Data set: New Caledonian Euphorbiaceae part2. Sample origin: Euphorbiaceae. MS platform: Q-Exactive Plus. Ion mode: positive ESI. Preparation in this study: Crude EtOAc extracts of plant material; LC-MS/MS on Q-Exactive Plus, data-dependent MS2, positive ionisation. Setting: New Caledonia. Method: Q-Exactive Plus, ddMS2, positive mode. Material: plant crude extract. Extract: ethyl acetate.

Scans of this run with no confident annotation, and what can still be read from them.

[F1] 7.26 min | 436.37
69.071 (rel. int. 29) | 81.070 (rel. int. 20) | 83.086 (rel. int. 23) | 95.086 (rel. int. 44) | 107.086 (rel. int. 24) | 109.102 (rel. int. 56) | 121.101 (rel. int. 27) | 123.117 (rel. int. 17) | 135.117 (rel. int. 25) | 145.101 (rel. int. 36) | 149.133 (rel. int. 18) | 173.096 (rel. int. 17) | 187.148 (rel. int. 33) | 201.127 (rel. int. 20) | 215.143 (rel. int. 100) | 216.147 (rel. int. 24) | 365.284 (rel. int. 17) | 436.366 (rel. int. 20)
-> Low-mass fragments fit 109.102 C8H13+, 107.086 C8H11+, 95.086 C7H11+.

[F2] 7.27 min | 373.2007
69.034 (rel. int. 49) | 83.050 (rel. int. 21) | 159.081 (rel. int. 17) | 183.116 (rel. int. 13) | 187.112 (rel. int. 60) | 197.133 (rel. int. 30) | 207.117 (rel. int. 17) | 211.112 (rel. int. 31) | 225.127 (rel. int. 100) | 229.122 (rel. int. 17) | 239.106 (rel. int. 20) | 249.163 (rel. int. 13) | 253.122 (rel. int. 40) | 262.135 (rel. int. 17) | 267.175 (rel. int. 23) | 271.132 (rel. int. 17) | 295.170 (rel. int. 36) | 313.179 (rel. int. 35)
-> Low-mass fragments fit 83.050 C5H7O+.

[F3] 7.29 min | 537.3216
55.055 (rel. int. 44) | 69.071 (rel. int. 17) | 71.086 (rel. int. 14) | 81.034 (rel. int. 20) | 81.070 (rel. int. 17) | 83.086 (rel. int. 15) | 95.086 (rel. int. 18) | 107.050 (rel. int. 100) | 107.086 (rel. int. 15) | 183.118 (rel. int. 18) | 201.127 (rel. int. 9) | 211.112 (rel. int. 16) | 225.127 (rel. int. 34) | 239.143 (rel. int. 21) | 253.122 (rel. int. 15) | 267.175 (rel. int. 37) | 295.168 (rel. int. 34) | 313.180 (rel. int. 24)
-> Low-mass fragments fit 107.050 C7H7O+, 95.086 C7H11+, 81.034 C5H5O+.

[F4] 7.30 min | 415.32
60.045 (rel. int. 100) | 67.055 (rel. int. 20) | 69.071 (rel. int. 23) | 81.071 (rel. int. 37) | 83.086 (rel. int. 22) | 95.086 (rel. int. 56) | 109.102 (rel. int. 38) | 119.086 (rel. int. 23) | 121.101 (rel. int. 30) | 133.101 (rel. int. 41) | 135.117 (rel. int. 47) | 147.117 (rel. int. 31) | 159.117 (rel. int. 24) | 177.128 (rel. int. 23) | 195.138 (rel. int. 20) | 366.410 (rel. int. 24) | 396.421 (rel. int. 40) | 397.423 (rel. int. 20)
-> Low-mass fragments fit 159.117 C12H15+, 109.102 C8H13+, 95.086 C7H11+.

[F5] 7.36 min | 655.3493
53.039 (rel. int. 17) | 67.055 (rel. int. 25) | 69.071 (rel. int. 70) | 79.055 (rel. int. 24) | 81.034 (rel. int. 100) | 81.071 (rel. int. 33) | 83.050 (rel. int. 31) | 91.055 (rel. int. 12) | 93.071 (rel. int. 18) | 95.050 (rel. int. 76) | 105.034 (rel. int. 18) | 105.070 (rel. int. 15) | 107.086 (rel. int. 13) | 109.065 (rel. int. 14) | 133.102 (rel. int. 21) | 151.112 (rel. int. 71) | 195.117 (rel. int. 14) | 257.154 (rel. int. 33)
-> Low-mass fragments fit 151.112 C10H15O+, 105.070 C8H9+, 95.050 C6H7O+.

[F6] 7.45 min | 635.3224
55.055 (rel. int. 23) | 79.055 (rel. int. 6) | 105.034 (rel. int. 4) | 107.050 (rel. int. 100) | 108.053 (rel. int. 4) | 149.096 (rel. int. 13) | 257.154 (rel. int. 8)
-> Low-mass fragments fit 149.096 C10H13O+, 107.050 C7H7O+, 79.055 C6H7+.

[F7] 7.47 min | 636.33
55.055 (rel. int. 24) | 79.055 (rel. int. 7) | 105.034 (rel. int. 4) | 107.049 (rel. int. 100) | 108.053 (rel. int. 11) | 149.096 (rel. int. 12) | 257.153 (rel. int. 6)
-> Low-mass fragments fit 149.096 C10H13O+, 107.049 C7H7O+, 79.055 C6H7+.

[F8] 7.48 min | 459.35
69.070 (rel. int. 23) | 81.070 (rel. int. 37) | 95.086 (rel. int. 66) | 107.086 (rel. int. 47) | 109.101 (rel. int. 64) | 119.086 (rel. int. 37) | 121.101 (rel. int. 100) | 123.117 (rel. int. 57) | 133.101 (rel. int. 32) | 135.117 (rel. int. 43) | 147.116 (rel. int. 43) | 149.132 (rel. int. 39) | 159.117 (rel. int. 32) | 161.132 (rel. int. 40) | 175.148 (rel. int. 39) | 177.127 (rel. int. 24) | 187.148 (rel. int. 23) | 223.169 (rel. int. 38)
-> Low-mass fragments fit 109.101 C8H13+, 107.086 C8H11+, 95.086 C7H11+.

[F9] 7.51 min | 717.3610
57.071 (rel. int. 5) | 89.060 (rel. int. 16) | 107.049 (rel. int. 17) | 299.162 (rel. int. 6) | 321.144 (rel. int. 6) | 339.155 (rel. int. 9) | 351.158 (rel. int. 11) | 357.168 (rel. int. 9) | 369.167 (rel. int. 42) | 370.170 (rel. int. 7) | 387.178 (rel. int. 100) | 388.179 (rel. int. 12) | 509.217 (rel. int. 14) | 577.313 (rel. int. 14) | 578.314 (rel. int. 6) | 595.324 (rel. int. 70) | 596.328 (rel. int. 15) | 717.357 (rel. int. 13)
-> Low-mass fragments fit 107.049 C7H7O+, 89.060 C4H9O2+. Commonly read as 89.060 (polyethylene glycol unit), though other structures fit.

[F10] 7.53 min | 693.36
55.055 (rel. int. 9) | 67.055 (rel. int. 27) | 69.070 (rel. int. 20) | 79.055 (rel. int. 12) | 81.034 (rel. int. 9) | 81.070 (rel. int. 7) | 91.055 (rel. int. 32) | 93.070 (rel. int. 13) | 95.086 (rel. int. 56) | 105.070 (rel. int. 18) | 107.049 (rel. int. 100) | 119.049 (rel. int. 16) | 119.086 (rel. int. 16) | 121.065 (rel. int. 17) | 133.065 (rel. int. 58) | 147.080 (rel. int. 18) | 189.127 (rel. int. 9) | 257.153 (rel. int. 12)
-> Low-mass fragments fit 107.049 C7H7O+, 95.086 C7H11+, 91.055 C7H7+. Commonly read as 91.055 (benzyl or tropylium), though other structures fit.

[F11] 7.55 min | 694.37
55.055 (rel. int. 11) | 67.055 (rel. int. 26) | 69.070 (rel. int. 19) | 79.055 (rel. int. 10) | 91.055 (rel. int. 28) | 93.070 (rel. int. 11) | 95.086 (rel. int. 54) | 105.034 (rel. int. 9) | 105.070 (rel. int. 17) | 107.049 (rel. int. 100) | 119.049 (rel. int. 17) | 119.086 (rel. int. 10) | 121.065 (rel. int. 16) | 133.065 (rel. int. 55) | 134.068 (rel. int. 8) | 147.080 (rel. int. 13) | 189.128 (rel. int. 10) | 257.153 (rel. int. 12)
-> Low-mass fragments fit 107.049 C7H7O+, 95.086 C7H11+, 91.055 C7H7+. Commonly read as 91.055 (benzyl or tropylium), though other structures fit.

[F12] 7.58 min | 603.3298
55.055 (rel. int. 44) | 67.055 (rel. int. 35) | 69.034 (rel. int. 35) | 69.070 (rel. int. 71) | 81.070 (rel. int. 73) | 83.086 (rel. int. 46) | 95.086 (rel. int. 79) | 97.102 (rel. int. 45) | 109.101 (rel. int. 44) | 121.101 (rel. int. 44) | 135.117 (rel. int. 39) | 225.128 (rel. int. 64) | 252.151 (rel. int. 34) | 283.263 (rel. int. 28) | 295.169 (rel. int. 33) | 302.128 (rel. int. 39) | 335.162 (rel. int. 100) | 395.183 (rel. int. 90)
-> Low-mass fragments fit 95.086 C7H11+, 81.070 C6H9+, 69.070 C5H9+.

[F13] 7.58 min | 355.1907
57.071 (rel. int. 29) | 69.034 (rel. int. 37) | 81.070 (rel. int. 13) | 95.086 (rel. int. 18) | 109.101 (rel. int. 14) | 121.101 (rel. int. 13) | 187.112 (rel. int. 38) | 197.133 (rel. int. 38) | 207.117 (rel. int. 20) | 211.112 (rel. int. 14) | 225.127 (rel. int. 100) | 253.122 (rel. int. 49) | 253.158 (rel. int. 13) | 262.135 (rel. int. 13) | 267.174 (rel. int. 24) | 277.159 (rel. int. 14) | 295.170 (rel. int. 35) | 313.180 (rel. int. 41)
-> Low-mass fragments fit 109.101 C8H13+, 95.086 C7H11+, 81.070 C6H9+.

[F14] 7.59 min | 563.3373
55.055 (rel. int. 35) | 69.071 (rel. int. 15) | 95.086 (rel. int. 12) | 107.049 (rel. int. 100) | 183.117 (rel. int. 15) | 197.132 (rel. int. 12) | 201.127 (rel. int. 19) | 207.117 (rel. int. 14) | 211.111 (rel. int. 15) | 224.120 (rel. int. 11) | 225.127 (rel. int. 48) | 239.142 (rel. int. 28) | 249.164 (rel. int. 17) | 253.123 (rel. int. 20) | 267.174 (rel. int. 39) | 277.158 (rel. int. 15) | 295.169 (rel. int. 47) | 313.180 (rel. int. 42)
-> Low-mass fragments fit 107.049 C7H7O+, 95.086 C7H11+.

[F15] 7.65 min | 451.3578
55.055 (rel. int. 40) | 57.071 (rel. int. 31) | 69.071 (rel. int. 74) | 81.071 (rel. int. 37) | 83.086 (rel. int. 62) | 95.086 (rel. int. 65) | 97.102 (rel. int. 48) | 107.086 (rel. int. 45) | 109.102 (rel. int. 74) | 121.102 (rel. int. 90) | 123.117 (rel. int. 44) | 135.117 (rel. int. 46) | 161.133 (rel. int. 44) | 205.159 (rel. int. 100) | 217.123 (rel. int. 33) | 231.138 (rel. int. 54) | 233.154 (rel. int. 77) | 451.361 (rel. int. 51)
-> Low-mass fragments fit 109.102 C8H13+, 97.102 C7H13+, 95.086 C7H11+.

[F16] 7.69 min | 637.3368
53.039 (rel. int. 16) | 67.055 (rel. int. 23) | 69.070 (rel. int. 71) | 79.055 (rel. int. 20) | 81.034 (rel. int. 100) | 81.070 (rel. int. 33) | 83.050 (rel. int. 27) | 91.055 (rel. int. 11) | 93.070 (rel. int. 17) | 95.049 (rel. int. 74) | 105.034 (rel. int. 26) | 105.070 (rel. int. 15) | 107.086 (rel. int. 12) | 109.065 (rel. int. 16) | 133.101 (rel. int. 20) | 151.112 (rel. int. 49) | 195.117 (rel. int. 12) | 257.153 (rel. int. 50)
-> Low-mass fragments fit 95.049 C6H7O+, 81.034 C5H5O+, 69.070 C5H9+.

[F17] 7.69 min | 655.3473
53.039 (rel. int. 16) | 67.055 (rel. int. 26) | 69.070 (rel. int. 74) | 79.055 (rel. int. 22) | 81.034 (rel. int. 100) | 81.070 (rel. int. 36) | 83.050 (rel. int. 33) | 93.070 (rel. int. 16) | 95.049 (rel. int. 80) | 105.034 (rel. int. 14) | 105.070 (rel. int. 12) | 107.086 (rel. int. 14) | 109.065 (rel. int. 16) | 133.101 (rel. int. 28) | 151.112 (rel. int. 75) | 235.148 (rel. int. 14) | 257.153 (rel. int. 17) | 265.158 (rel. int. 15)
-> Low-mass fragments fit 151.112 C10H15O+, 95.049 C6H7O+, 81.034 C5H5O+.

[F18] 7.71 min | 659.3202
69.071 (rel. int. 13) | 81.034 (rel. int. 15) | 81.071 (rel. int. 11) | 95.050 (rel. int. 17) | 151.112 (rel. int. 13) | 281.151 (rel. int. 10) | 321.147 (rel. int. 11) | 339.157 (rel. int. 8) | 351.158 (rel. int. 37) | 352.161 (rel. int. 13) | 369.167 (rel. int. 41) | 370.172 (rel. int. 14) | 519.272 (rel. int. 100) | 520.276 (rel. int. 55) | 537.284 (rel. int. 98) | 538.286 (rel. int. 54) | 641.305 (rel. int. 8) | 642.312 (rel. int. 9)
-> Low-mass fragments fit 151.112 C10H15O+, 95.050 C6H7O+, 81.034 C5H5O+.

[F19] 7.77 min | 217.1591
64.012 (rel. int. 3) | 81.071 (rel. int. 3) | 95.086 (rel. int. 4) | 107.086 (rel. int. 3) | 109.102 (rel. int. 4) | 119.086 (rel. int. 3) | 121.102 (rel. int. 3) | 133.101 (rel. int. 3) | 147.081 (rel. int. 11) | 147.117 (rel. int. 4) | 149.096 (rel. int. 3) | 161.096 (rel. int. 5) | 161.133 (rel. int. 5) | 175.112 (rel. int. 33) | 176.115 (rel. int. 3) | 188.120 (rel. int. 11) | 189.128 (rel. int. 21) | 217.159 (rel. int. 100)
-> Low-mass fragments fit 161.133 C12H17+, 109.102 C8H13+, 95.086 C7H11+.

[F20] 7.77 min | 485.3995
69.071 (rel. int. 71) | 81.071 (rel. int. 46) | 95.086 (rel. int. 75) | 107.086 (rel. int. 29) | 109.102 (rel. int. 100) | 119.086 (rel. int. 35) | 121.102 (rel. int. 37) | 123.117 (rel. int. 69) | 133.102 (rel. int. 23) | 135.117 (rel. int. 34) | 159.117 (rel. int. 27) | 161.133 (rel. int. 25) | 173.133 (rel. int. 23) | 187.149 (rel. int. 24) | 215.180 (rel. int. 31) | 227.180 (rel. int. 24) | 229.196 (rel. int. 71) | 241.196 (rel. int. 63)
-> Low-mass fragments fit 119.086 C9H11+, 109.102 C8H13+, 95.086 C7H11+.

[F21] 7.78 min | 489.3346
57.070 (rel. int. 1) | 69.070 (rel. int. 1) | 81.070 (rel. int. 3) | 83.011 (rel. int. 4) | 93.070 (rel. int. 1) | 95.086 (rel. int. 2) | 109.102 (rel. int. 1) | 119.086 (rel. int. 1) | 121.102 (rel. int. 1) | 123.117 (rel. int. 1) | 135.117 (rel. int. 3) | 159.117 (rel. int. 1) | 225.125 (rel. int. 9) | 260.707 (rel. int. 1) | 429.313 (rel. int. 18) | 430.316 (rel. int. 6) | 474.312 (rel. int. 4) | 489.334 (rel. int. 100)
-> Low-mass fragments fit 95.086 C7H11+, 93.070 C7H9+, 81.070 C6H9+.

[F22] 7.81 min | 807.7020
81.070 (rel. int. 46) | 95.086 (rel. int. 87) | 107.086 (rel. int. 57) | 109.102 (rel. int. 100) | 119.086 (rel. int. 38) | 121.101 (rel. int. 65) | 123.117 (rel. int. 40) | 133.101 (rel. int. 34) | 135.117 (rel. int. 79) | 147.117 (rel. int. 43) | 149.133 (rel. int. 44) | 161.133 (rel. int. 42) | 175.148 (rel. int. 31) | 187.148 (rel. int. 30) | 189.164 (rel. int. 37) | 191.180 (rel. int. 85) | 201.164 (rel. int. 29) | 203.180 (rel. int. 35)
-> Low-mass fragments fit 109.102 C8H13+, 107.086 C8H11+, 95.086 C7H11+.

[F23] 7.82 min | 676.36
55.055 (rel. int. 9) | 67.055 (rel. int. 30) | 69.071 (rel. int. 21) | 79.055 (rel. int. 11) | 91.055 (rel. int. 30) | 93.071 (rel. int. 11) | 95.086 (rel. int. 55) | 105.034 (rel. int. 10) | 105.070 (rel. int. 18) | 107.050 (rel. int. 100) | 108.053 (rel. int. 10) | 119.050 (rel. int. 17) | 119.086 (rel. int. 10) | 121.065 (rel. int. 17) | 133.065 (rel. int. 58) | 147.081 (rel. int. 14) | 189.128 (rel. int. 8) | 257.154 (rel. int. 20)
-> Low-mass fragments fit 107.050 C7H7O+, 95.086 C7H11+, 91.055 C7H7+. Commonly read as 91.055 (benzyl or tropylium), though other structures fit.

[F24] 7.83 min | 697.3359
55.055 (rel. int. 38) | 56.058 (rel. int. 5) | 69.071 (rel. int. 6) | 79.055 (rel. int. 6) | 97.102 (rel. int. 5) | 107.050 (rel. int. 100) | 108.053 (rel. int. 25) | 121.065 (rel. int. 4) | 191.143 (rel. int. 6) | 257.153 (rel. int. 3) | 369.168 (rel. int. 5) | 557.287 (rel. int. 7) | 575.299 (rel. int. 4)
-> Low-mass fragments fit 107.050 C7H7O+, 97.102 C7H13+.

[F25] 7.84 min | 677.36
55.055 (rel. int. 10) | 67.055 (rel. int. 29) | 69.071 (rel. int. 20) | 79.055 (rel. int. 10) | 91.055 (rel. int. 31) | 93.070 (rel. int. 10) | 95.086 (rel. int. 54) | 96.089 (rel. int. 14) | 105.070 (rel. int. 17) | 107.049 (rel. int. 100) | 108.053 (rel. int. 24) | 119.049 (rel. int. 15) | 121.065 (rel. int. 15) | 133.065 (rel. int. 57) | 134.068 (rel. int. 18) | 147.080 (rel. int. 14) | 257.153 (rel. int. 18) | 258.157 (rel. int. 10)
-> Low-mass fragments fit 107.049 C7H7O+, 95.086 C7H11+, 91.055 C7H7+. Commonly read as 91.055 (benzyl or tropylium), though other structures fit.
